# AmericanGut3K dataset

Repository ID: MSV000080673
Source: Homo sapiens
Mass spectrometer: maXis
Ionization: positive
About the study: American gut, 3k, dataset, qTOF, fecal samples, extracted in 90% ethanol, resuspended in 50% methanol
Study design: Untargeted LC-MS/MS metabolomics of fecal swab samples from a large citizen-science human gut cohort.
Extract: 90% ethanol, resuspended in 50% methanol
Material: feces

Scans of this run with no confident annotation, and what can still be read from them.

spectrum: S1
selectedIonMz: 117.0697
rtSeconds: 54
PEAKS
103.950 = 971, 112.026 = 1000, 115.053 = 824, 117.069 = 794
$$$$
Best ion formula, uncertain: C9H9+. This scan alone may not settle the call.

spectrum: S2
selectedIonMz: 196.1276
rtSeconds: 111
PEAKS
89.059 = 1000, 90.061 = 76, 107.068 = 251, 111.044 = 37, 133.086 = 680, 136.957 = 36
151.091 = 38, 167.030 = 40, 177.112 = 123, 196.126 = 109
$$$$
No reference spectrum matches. No formula scored well. Fragments with one fitting formula: 89.059 C4H9O2+.

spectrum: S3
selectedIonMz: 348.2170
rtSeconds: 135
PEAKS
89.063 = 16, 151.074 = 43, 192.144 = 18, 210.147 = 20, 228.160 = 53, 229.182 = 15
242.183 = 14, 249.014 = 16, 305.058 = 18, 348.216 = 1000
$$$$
Ion C20H30NO4+, likely [M+H]+ of C20H29NO4; structure open.

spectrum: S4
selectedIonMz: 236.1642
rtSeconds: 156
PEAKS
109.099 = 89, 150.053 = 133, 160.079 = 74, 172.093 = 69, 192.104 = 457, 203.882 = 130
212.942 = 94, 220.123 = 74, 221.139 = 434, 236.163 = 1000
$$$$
Ion C14H22NO2+, likely [M+H]+ of C14H21NO2; structure open.

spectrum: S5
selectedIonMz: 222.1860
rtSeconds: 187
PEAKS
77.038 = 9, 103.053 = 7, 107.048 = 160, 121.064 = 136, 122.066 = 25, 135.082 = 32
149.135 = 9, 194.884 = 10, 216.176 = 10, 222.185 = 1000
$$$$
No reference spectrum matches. Candidate ion formulas, none certain: C14H24NO+ (43% of fragment height). The first would be C14H23NO as [M+H]+. Assuming C14H24NO+: fragment formulas: 121.064 C8H9O+, 107.048 C7H7O+, 77.038 C6H5+.

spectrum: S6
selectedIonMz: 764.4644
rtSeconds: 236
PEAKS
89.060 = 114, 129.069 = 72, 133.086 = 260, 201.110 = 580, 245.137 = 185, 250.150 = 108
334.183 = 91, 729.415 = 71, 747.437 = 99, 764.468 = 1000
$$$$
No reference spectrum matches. No formula scored well. Neutral losses: NH3 to 747.437. Fragments with one fitting formula: 133.086 C6H13O3+, 129.069 C10H9+, 89.060 C4H9O2+.

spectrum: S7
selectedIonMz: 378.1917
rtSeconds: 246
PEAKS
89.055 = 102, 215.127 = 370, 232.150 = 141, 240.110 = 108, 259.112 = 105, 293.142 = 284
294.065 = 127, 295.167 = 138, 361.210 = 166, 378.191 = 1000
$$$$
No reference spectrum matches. No formula scored well.

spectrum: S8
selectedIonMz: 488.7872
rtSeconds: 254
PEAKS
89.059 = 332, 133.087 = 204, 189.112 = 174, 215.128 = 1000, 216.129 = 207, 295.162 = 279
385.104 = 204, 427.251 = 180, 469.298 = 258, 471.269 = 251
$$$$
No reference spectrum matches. No formula scored well. Fragments with one fitting formula: 89.059 C4H9O2+.

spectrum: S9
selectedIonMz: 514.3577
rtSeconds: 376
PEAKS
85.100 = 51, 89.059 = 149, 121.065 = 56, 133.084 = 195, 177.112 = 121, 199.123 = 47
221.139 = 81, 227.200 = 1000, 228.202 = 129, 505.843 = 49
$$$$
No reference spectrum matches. No formula scored well. Fragments with one fitting formula: 121.065 C8H9O+, 89.059 C4H9O2+, 85.100 C6H13+.

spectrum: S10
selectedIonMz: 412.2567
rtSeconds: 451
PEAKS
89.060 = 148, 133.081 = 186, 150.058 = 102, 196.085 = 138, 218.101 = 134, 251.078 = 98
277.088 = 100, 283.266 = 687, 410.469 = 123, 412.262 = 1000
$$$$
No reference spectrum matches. No formula scored well. Fragments with one fitting formula: 89.060 C4H9O2+.
